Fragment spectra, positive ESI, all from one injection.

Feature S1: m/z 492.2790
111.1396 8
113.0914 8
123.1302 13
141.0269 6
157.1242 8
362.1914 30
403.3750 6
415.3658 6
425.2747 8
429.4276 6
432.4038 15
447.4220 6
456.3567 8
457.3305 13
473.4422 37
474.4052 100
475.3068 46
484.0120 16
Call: Composition C23H42NO10+; not identified further. A better scan would help confirm this. tR 6.4 min.

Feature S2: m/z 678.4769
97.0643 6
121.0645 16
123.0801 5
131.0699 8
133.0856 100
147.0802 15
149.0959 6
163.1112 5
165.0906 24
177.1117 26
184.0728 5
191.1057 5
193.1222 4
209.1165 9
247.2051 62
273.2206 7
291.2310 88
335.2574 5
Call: [M+NH4]+ of C35H64O11; a weak lead is CCCCCCCCCc1ccc(OCCOCCOCCOCCOCCOCCOCCOCCOCCOCCO)cc1 or something close to it. Likely class: Phenol ethers. Estimated probability 0.53. tR 6.5 min.
Possible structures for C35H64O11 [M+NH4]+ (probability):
  CCCCCCCCCc1ccc(OCCOCCOCCOCCOCCOCCOCCOCCOCCOCCO)cc1 34%
  CC(C)CC(C)CC(C)c1ccc(OCCOCCOCCOCCOCCOCCOCCOCCOCCOCCO)cc1 6%
  CCC(C)CCC(CC)c1ccc(OCCOCCOCCOCCOCCOCCOCCOCCOCCOCCO)cc1 6%
  CCCCCCC(C)(C)c1ccc(OCCOCCOCCOCCOCCOCCOCCOCCOCCOCCO)cc1 4%
  CC(C)CCCCCCc1ccc(OCCOCCOCCOCCOCCOCCOCCOCCOCCOCCO)cc1 3%
  none of these 47%

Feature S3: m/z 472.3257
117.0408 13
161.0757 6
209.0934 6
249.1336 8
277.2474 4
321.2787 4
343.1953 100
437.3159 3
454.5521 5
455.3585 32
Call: Composition C25H46NO7+; not identified further. A better scan would help confirm this. Much of the strong signal is not assigned to this ion. tR 6.6 min.

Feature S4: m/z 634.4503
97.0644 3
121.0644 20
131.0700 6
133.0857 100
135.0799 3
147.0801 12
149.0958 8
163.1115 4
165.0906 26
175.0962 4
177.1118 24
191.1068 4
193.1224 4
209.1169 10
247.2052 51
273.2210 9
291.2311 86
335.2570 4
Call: Tentatively Nonoxynol-9, CCCCCCCCCc1ccc(OCCOCCOCCOCCOCCOCCOCCOCCOCCO)cc1 (C33H60O10, [M+NH4]+). Likely class: Phenol ethers. Estimated probability 0.52. tR 6.6 min.
Possible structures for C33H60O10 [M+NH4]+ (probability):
  Nonoxynol-9, CCCCCCCCCc1ccc(OCCOCCOCCOCCOCCOCCOCCOCCOCCO)cc1 52%
  CCC(C)CCC(CC)c1ccc(OCCOCCOCCOCCOCCOCCOCCOCCOCCO)cc1 7%
  CCC(C)CC(C)(CC)c1ccc(OCCOCCOCCOCCOCCOCCOCCOCCOCCO)cc1 6%
  CCCCCCC(C)(C)c1ccc(OCCOCCOCCOCCOCCOCCOCCOCCOCCO)cc1 5%
  none of these 30%

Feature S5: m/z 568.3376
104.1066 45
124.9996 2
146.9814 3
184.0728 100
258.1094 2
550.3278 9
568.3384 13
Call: Likely the lipid LPC 22:6 (C30H50NO7P, [M+H]+). Estimated probability 0.84. tR 6.6 min.

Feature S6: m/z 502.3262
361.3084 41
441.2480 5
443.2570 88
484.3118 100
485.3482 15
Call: Precursor loses C2H8NO4P to 361.3084. Ion formula probably C26H49NO6P+. A better scan would help confirm this. tR 6.9 min.

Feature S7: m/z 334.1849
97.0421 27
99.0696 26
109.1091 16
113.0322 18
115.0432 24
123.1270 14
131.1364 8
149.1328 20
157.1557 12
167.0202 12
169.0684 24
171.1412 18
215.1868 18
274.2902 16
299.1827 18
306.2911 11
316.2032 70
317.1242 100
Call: Composition C15H28NO7+; not identified further. A better scan would help confirm this. Much of the strong signal is not assigned to this ion. tR 6.9 min.

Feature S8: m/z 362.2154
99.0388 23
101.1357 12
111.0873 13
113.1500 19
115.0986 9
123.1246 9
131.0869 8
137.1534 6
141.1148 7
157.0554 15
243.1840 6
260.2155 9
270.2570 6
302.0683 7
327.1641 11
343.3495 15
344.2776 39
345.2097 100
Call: Composition C17H32NO7+; not identified further. A better scan would help confirm this. Much of the strong signal is not assigned to this ion. tR 7.0 min.

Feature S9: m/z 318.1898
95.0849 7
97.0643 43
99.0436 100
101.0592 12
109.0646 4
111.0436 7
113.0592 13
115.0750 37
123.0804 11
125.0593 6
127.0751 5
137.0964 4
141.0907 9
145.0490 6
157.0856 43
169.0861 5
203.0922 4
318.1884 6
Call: Ion C15H28NO6+, likely [M+NH4]+ of C15H24O6; structure open. Estimated probability 0.87. tR 7.0 min.
Possible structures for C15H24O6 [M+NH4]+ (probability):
  CC=COC1C(C2COC(C)(C)O2)OC2OC(C)(C)OC21 11%
  none of these 89%

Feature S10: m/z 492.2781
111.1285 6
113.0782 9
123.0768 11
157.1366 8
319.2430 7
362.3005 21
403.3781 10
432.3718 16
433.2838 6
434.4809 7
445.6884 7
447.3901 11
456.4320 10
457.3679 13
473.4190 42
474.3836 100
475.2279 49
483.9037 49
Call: Ion formula probably C23H42NO10+. A better scan would help confirm this. tR 7.1 min.

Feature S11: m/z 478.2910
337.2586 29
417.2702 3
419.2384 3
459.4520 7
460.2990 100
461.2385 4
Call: Composition C23H45NO7P+; not identified further. A better scan would help confirm this. Much of the strong signal is not assigned to this ion. tR 7.2 min.

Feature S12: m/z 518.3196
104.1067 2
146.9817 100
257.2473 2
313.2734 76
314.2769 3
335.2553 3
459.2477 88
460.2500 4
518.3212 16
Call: Precursor loses C3H9N to 459.2477. Tentatively the lipid LPC 16:0 (C24H50NO7P, [M+Na]+). Estimated probability 0.64. tR 7.3 min.

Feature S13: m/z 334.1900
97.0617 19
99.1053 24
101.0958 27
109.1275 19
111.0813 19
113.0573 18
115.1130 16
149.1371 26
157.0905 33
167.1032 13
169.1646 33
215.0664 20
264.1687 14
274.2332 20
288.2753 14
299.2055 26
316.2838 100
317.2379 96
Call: By mass alone: 101.0958 C6H13O+. Formula: undetermined. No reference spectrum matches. tR 7.3 min.

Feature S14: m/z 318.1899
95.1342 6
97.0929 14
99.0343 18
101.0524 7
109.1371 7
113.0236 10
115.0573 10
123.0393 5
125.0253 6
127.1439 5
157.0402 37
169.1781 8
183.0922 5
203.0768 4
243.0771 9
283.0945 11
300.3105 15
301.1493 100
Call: Composition C15H28NO6+; not identified further. A better scan would help confirm this. tR 7.4 min.

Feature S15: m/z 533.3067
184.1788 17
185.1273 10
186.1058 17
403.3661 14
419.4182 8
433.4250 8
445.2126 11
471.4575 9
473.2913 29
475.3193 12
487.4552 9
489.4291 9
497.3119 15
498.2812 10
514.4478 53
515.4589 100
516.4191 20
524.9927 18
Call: Ion formula probably C28H46NaO8+. Much of the strong signal is not assigned to this ion. tR 7.5 min.

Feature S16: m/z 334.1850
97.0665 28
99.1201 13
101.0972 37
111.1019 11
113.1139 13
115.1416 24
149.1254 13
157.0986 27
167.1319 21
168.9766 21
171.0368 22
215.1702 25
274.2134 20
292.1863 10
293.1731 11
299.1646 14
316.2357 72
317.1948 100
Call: Composition C15H28NO7+; not identified further. A better scan would help confirm this. tR 7.5 min.

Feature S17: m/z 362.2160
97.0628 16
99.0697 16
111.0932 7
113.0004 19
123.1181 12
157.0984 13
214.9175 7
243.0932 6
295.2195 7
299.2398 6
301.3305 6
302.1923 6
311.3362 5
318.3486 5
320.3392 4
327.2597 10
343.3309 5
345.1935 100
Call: Composition C17H32NO7+; not identified further. A better scan would help confirm this. tR 7.5 min.

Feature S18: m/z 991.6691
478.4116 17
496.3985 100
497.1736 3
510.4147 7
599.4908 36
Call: Composition C48H101N2O14P2+; not identified further. A better scan would help confirm this. Estimated probability 0.96. tR 7.6 min.

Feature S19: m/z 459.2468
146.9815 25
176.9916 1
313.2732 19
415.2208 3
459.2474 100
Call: [M+Na]+ of C21H41O7P; a weak lead is C=COP(=O)(O)OCC(O)COC(=O)CCCCCCCCCCCCCCC or something close to it. Likely class: Glycerophospholipids. Estimated probability 0.51. tR 7.6 min.
Possible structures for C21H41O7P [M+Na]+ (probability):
  C=COP(=O)(O)OCC(O)COC(=O)CCCCCCCCCCCCCCC 25%
  CCCCCCCCCCCCCCCC(=O)OCC(O)COP1(=O)OCCO1 (in silico) 10%
  none of these 65%

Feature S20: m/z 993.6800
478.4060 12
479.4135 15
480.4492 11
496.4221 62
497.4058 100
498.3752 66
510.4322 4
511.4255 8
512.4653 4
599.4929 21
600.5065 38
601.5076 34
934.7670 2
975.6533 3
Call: Ion formula probably C48H101N2O14P2+. What was isolated is the M+2 isotope of that ion. Estimated probability 0.52. tR 7.7 min.

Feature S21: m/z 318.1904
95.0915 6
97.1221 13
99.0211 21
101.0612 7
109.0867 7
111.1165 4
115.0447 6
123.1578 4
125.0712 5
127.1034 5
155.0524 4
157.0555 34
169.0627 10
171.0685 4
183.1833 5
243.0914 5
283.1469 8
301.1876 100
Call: Composition C15H28NO6+; not identified further. A better scan would help confirm this. Estimated probability 0.97. tR 7.7 min.

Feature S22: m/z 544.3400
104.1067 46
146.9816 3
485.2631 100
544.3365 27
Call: Ion formula probably C28H51NO7P+. tR 7.8 min.

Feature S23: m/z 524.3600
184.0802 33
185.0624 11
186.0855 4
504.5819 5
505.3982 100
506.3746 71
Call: Composition C26H53NO7P+; not identified further. What was isolated is the M+2 isotope of that ion. tR 7.8 min.

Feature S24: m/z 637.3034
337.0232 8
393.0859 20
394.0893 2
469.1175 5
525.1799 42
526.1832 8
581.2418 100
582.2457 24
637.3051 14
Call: Precursor loses C4H8 to 581.2418. Ion formula probably C33H51O8P2+. Estimated probability 0.58. tR 7.9 min.
Possible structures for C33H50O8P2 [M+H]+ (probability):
  CC(C)(C)c1ccc(OP2(=O)OCC3(CO2)COP(=O)(Oc2ccc(C(C)(C)C)cc2C(C)(C)C)OC3)c(C(C)(C)C)c1 47%
  none of these 53%

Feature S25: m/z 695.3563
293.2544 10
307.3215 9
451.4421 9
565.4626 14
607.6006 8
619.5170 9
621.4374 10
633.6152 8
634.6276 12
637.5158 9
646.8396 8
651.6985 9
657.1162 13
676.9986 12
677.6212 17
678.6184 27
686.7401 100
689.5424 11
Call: Ion formula probably C35H57N2O8P2+. This ion alone may not settle the call. Much of the strong signal is not assigned to this ion. tR 7.9 min.

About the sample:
Organism or sample type: Homo sapiens
Instrument: LTQ Velos ETD
Method: LC-MS/MS lipidomics, positive mode
Material: blood plasma
Data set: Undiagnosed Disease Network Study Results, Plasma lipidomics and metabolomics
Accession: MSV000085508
